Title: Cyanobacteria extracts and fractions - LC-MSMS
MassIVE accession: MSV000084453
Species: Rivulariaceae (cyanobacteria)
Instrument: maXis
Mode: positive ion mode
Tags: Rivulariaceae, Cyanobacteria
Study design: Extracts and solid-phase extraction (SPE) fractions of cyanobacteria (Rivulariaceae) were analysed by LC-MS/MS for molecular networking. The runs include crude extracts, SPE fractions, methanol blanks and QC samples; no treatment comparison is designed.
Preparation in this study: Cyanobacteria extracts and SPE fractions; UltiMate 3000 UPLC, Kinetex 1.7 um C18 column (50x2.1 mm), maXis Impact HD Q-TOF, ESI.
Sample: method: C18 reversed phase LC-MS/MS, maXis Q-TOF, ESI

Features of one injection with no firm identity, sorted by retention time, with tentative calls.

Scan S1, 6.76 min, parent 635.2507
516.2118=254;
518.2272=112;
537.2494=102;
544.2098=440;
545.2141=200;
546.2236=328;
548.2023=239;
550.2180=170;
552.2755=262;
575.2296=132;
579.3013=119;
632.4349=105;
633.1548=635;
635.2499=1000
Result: Tentative composition C33H40NaO11+.

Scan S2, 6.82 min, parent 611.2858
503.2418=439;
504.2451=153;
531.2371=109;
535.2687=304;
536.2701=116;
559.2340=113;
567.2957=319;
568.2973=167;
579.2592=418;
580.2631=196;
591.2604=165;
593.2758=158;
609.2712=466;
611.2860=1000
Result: Main product ions: 579.2592 C34H35N4O5+, 567.2957 C34H39N4O4+. Likely formula C35H38N4O6 ([M+H]+, ion C35H39N4O6+). Class: Tetrapyrroles and derivatives.

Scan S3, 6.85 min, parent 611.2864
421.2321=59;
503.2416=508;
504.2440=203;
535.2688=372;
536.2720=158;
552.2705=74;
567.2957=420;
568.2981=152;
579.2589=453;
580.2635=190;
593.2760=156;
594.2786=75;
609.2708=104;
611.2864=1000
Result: Fragment formulas: 593.2760 C35H37N4O5+, 579.2589 C34H35N4O5+, 567.2957 C34H39N4O4+, 535.2688 C33H35N4O3+. Likely formula C35H38N4O6 ([M+H]+, ion C35H39N4O6+).

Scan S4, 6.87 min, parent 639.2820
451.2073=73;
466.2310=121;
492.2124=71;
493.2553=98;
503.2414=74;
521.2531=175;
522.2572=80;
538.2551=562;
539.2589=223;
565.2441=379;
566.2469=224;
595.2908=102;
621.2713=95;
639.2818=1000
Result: Formula candidates: C28H48O14P+ 0.62; C33H44NaO11+ 0.09. The first would be C28H47O14P as [M+H]+. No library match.

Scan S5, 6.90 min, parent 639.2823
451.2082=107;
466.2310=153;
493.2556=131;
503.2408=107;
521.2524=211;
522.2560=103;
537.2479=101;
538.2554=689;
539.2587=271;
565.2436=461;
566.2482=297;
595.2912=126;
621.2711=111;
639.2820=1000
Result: Formula candidates: C28H48O14P+ 0.70. The first would be C28H47O14P as [M+H]+. If C28H48O14P+: fragment formulas: 621.2711 C28H46O13P+, 521.2524 C24H42O10P+, 493.2556 C23H42O9P+. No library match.

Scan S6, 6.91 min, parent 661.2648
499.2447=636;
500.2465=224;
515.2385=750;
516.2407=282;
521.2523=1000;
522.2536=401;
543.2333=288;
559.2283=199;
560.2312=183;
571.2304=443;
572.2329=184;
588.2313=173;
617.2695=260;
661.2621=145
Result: Precursor loses CO2 to 617.2695. Formula candidates: C32H41N2O13+ 0.26. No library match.

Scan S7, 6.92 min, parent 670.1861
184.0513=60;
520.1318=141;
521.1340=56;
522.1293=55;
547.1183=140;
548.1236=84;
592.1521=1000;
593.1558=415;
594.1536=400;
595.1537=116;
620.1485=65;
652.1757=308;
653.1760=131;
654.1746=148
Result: Formula candidates: C25H36NO20+ 0.57. The first would be C25H35NO20 as [M+H]+. If C25H36NO20+: assigned ions: 652.1757 C25H34NO19+, 594.1536 C19H32NO20+, 592.1521 C23H30NO17+. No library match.

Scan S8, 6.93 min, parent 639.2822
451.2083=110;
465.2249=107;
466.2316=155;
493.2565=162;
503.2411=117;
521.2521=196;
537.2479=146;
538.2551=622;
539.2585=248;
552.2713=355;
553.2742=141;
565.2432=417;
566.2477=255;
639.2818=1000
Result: Formula candidates: C28H48O14P+ 0.69. The first would be C28H47O14P as [M+H]+. If C28H48O14P+: assigned ions: 565.2432 C25H42O12P+, 521.2521 C24H42O10P+, 493.2565 C23H42O9P+. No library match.
